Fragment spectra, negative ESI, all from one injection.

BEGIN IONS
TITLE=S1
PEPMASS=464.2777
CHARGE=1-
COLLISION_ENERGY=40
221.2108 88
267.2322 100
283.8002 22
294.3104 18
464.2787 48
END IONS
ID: C22H43NO7P-; most likely C22H44NO7P as [M-H]-. No structure assigned. Observed at 161 s.

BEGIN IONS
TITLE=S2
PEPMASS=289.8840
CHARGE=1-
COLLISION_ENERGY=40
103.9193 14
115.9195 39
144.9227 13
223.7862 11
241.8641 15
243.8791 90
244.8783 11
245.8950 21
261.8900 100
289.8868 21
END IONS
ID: Likely inorganic or metal-containing ion. (p = 0.80). Observed at 161 s.

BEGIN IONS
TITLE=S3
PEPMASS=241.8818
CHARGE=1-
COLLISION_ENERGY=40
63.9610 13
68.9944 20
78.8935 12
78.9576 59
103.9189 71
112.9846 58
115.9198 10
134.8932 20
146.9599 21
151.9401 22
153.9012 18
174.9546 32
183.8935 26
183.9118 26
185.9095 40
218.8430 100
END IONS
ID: Likely inorganic or metal-containing ion. (p = 0.80) The spectrum may be mixed. Observed at 159 s.

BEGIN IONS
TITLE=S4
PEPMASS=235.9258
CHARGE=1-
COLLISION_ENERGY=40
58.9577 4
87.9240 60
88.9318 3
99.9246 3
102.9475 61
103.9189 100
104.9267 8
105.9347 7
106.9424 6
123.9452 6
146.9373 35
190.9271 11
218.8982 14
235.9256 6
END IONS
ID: Likely inorganic or metal-containing ion. (p = 0.80). Observed at 161 s.

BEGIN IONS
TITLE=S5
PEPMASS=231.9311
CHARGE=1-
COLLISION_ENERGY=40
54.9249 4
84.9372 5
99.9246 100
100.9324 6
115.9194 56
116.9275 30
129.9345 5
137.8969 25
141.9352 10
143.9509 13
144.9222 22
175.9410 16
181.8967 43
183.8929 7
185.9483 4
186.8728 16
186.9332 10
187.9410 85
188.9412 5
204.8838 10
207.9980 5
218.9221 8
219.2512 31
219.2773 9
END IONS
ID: Likely inorganic or metal-containing ion. (p = 0.80). Observed at 160 s.

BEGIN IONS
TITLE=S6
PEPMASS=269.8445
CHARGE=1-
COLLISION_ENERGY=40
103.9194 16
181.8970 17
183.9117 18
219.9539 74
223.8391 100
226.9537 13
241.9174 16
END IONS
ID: Likely inorganic or metal-containing ion. (p = 0.65). Observed at 160 s.

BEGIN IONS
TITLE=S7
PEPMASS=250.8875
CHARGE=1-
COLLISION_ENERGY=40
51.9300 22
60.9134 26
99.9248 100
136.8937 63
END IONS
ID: Likely inorganic or metal-containing ion. (p = 0.65) The spectrum may be mixed. Observed at 161 s.

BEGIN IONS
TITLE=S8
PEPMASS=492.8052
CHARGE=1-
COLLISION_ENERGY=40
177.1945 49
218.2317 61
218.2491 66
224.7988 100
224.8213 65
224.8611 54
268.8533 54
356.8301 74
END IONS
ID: Likely inorganic or metal-containing ion. (p = 0.65). Observed at 159 s.

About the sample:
Source: Edwardsiella tarda
Acquired on: Agilent 6470A
Material: Bacterial cells
Time: 5 h
Strain: ATCC 15947
Treatment: exogenous L-arginine
Medium: M9 minimal medium
This injection: sample source: Wild-type
Data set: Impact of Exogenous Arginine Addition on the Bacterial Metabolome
